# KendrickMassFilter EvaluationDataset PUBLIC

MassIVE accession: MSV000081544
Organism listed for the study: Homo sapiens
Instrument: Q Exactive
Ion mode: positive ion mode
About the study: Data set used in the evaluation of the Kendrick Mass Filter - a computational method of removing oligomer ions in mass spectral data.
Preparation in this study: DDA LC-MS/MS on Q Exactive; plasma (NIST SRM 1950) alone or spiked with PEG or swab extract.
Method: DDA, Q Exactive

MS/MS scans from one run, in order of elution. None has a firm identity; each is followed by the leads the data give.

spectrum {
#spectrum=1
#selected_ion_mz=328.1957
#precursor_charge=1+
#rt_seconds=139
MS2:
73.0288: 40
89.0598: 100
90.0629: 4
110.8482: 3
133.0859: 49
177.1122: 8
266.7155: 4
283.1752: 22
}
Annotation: Likely O=COCCOCCOCCOCCOCCOCCO (C13H26O8, [M+NH4]+). Estimated probability 0.75.
Peak assignments: 73.0288 = C3H5O2+; 89.0598 = C4H9O2+ from *CCOCCO; 133.0859 = C6H13O3+ from *CCOCCOCCO; 177.1122 = C8H17O4+ from *CCOCCOCCOCCO; 283.1752 = C12H27O7+ (loss of CH3NO)
Chance of each structure for C13H26O8 [M+NH4]+: O=COCCOCCOCCOCCOCCOCCO: 75%; not listed: 25%

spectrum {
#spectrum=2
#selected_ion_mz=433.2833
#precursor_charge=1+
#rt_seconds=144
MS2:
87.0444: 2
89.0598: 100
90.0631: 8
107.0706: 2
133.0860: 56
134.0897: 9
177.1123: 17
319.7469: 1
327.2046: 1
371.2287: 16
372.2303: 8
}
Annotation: Small ions: 133.0860 C6H13O3+, 89.0598 C4H9O2+. Often a marker: 133.0860 (polyethylene glycol unit), 89.0598 (polyethylene glycol unit); isomers are possible. No confident formula. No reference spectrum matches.

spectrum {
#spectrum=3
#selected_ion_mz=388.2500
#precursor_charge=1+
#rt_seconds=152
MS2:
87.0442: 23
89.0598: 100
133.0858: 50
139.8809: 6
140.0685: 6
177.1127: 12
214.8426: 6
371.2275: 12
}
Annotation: Small ions: 133.0858 C6H13O3+, 89.0598 C4H9O2+, 87.0442 C4H7O2+. Often a marker: 133.0858 (polyethylene glycol unit), 89.0598 (polyethylene glycol unit); isomers are possible. No confident formula. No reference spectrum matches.

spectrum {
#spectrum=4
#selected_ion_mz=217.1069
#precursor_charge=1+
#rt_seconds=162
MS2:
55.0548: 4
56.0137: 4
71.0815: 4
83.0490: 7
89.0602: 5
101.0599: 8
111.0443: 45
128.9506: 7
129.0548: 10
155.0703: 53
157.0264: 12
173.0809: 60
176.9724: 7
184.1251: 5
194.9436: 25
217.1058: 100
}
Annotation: [M+H]+ of C10H16O5; best candidate, uncertain: Lactone G (AA-DEG), O=C1CCCCC(=O)OCCOCCO1. Estimated probability 0.60.
Peak assignments: 55.0548 = C4H7+ (loss of C6H10O5); 83.0490 = C5H7O+ (loss of C5H10O4); 89.0602 = C4H9O2+ (loss of C6H8O3); 101.0599 = C5H9O2+ (loss of C5H8O3); 111.0443 = C6H7O2+ (loss of C4H10O3); 129.0548 = C6H9O3+ (loss of C4H8O2); 155.0703 = C8H11O3+ (loss of C2H6O2); 173.0809 = C8H13O4+ (loss of C2H4O); 217.1058 = C10H17O5+ precursor
Chance of each structure for C10H16O5 [M+H]+: Lactone G (AA-DEG), O=C1CCCCC(=O)OCCOCCO1: 60%; not listed: 40%

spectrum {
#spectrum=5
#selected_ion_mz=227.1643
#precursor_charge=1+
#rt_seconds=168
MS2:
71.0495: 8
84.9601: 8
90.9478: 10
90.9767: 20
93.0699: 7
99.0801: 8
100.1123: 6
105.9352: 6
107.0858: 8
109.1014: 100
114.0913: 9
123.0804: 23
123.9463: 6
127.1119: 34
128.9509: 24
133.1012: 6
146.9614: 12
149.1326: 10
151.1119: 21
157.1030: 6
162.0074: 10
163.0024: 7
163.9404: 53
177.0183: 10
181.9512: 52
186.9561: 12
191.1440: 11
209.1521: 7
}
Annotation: Tentative composition C13H23O3+. The call may need more than this one scan. Estimated probability 0.84.
Peak assignments: 71.0495 = C4H7O+ (loss of C9H16O2); 93.0699 = C7H9+ (loss of C6H14O3); 99.0801 = C6H11O+ (loss of C7H12O2); 107.0858 = C8H11+ (loss of C5H12O3); 109.1014 = C8H13+ (loss of C5H10O3); 123.0804 = C8H11O+ (loss of C5H12O2); 127.1119 = C8H15O+ (loss of C5H8O2); 133.1012 = C10H13+ (loss of C3H10O3); 149.1326 = C11H17+ (loss of C2H6O3); 151.1119 = C10H15O+ (loss of C3H8O2); 191.1440 = C13H19O+ (loss of 2 H2O)
Chance of each structure for C13H22O3 [M+H]+: 6,6-dimethyl-2,5,10-undecanetrione, CC(=O)CCCC(C)(C)C(=O)CCC(C)=O: 14%; not listed: 86%

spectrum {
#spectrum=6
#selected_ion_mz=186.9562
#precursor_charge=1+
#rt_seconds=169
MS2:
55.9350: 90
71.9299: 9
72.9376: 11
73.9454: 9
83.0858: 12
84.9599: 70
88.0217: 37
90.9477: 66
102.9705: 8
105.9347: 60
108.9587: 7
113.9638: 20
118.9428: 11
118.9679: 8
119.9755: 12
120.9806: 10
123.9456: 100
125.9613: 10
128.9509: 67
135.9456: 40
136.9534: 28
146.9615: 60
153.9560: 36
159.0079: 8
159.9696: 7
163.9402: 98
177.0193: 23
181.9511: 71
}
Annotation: Reads as inorganic or metal-containing ion. Estimated probability 0.80.

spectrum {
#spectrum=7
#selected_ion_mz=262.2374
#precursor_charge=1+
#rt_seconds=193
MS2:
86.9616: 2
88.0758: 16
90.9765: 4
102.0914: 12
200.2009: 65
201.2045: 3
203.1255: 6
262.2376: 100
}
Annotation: [M+H]+ of C14H31NO3; best candidate, uncertain: 2-[2-(2-hydroxyethoxy)ethyl-octylamino]ethanol, CCCCCCCCN(CCO)CCOCCO. Likely class: Organonitrogen compounds. Estimated probability 0.69.
Peak assignments: 88.0758 = C4H10NO+ (loss of C10H22O2); 102.0914 = C5H12NO+ (loss of C9H20O2); 200.2009 = C12H26NO+ (loss of C2H6O2); 262.2376 = C14H32NO3+ precursor
Chance of each structure for C14H31NO3 [M+H]+: 2-[2-(2-hydroxyethoxy)ethyl-octylamino]ethanol, CCCCCCCCN(CCO)CCOCCO: 69%; not listed: 31%

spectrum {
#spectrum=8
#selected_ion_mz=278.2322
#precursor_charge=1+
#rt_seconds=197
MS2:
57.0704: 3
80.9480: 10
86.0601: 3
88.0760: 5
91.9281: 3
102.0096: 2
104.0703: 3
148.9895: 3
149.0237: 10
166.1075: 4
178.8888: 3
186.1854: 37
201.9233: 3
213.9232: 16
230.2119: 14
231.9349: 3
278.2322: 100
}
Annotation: Small ions: 166.1075 C6H16NO4+, 104.0703 C4H10NO2+, 88.0760 C4H10NO+, 57.0704 C4H9+. No confident formula. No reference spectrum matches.

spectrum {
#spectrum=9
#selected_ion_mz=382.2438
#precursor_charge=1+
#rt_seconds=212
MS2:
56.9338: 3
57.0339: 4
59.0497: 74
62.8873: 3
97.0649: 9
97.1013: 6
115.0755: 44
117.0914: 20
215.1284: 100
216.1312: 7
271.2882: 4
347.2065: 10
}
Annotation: Tentative composition C17H36NO8+. The call may need more than this one scan. Estimated probability 0.58.
Peak assignments: 59.0497 = C3H7O+; 97.0649 = C6H9O+; 97.1013 = C7H13+; 115.0755 = C6H11O2+; 117.0914 = C6H13O2+; 347.2065 = C17H31O7+ (loss of H2O + NH3)

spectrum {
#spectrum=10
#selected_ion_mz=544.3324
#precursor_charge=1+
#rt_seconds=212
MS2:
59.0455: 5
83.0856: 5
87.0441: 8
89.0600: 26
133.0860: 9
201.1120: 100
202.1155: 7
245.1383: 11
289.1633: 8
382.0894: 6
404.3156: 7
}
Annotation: [M+NH4]+ of C24H46O12; best candidate, uncertain: O=C(CCCCCCC(=O)OCCOCCOCCOCCO)OCCOCCOCCOCCO. Estimated probability 0.59.
Peak assignments: 83.0856 = C6H11+; 87.0441 = C4H7O2+; 89.0600 = C4H9O2+; 133.0860 = C6H13O3+; 201.1120 = C10H17O4+; 245.1383 = C12H21O5+
Chance of each structure for C24H46O12 [M+NH4]+: O=C(CCCCCCC(=O)OCCOCCOCCOCCO)OCCOCCOCCOCCO: 59%; not listed: 41%

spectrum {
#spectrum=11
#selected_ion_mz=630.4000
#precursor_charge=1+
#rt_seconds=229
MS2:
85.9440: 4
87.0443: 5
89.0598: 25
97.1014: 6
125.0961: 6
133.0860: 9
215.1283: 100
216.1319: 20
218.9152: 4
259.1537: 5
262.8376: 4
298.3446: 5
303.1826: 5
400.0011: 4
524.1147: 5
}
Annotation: Ranked ion formulas (unconfirmed): C36H56NO8+ (score 0.68, explains 64%). Top candidate: [M+H]+ of C36H55NO8. Assuming C36H56NO8+: assigned ions: 259.1537 C13H23O5+, 215.1283 C11H19O4+, 125.0961 C8H13O+, 97.1014 C7H13+, 87.0443 C4H7O2+. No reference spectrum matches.

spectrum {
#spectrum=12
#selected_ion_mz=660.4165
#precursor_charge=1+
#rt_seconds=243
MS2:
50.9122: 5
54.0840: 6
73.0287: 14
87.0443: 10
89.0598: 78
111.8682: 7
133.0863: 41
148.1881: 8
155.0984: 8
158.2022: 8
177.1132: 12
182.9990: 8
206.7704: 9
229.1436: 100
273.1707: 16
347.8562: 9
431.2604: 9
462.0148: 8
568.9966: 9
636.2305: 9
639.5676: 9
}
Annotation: Tentative composition C30H62NO14+. The call may need more than this one scan. Estimated probability 0.73.
Peak assignments: 73.0287 = C3H5O2+; 87.0443 = C4H7O2+; 89.0598 = C4H9O2+; 133.0863 = C6H13O3+; 177.1132 = C8H17O4+; 229.1436 = C12H21O4+; 273.1707 = C14H25O5+

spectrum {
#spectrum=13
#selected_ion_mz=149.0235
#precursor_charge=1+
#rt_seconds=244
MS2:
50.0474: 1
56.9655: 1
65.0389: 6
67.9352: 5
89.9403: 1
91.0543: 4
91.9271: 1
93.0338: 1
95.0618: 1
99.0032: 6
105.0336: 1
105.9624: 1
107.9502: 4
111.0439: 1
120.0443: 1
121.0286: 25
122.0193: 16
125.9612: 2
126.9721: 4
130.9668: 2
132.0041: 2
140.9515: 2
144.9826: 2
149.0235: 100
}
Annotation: Tentative composition C8H5O3+. A better scan would help confirm this.

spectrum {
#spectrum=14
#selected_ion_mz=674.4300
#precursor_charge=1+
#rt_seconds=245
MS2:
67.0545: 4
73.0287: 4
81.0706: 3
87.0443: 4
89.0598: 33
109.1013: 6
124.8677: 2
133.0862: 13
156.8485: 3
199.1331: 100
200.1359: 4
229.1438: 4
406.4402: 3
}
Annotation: Likely formula C31H60O14 ([M+NH4]+, ion C31H64NO14+). Estimated probability 0.76.
Peak assignments: 89.0598 = C4H9O2+; 109.1013 = C8H13+; 133.0862 = C6H13O3+; 199.1331 = C11H19O3+

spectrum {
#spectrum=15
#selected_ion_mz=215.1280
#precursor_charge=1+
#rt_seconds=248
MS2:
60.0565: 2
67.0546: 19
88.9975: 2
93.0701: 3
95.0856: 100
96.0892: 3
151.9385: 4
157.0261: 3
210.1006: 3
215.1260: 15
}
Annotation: Likely formula C11H18O4 ([M+H]+, ion C11H19O4+). Estimated probability 0.85.
Peak assignments: 67.0546 = C5H7+ (loss of C6H12O4); 95.0856 = C7H11+ (loss of C4H8O4); 215.1260 = C11H19O4+ precursor
Chance of each structure for C11H18O4 [M+H]+: [2-(acetyloxymethyl)cyclopentyl]methyl acetate, CC(=O)OCC1CCCC1COC(C)=O: 10%; [1-(acetyloxymethyl)cyclopentyl]methyl acetate, CC(=O)OCC1(COC(C)=O)CCCC1: 6%; [(1R,2R)-2-acetyloxycycloheptyl] acetate, CC(=O)OC1CCCCCC1OC(C)=O: 3%; not listed: 81%

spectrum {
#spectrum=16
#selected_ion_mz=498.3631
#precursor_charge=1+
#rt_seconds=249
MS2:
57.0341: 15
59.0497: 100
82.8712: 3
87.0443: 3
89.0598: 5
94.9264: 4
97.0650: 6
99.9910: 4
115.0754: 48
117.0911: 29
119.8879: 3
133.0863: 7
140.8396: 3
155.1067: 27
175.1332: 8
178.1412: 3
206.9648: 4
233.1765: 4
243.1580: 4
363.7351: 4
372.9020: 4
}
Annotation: Likely formula C24H48O9 ([M+NH4]+, ion C24H52NO9+). Estimated probability 0.85.
Peak assignments: 57.0341 = C3H5O+; 59.0497 = C3H7O+; 89.0598 = C4H9O2+; 97.0650 = C6H9O+; 115.0754 = C6H11O2+; 117.0911 = C6H13O2+; 133.0863 = C6H13O3+; 155.1067 = C9H15O2+; 175.1332 = C9H19O3+

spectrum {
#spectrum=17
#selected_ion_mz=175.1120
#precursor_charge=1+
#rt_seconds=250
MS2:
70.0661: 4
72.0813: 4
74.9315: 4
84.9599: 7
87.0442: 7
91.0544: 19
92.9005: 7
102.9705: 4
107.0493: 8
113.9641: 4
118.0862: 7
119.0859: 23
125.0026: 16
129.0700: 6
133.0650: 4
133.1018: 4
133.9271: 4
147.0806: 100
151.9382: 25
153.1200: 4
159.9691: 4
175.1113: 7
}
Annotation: Tentative composition C12H15O+. The call may need more than this one scan. Estimated probability 0.84.
Peak assignments: 91.0544 = C7H7+ (loss of C5H8O); 107.0493 = C7H7O+ (loss of C5H8); 119.0859 = C9H11+ (loss of C3H4O); 129.0700 = C10H9+ (loss of C2H6O); 147.0806 = C10H11O+ (loss of C2H4); 175.1113 = C12H15O+ precursor

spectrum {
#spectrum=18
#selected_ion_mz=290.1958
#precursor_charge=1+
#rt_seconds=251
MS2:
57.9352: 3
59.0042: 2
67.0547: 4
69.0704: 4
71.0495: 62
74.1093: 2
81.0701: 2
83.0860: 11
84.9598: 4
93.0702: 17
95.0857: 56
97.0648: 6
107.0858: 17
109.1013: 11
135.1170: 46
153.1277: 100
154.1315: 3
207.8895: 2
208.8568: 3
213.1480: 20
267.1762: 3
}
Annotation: Likely formula C14H24O5 ([M+NH4]+, ion C14H28NO5+). Estimated probability 0.83.
Peak assignments: 71.0495 = C4H7O+; 83.0860 = C6H11+; 93.0702 = C7H9+ (loss of C7H19NO5); 95.0857 = C7H11+ (loss of C7H17NO5); 97.0648 = C6H9O+ (loss of C8H19NO4); 107.0858 = C8H11+ (loss of C6H17NO5); 109.1013 = C8H13+ (loss of C6H15NO5); 135.1170 = C10H15+ (loss of C4H13NO5); 153.1277 = C10H17O+ (loss of C4H11NO4); 213.1480 = C12H21O3+ (loss of C2H7NO2)

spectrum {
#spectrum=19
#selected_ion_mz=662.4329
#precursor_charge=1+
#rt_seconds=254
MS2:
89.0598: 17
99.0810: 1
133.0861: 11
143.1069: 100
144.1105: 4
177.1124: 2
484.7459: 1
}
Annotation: Likely CCCCCC(=O)OCCOCCOCCOCCOCCOCCOCCOCCOCCOCCOCCOCCO (C30H60O14, [M+NH4]+). Likely class: Fatty Acyls. Estimated probability 0.74.
Peak assignments: 89.0598 = C4H9O2+ from *CCOCCO; 133.0861 = C6H13O3+ from *CCOCCOCCO; 143.1069 = C8H15O2+ from *CCOC(=O)CCCCC
Chance of each structure for C30H60O14 [M+NH4]+: CCCCCC(=O)OCCOCCOCCOCCOCCOCCOCCOCCOCCOCCOCCOCCO: 74%; not listed: 26%
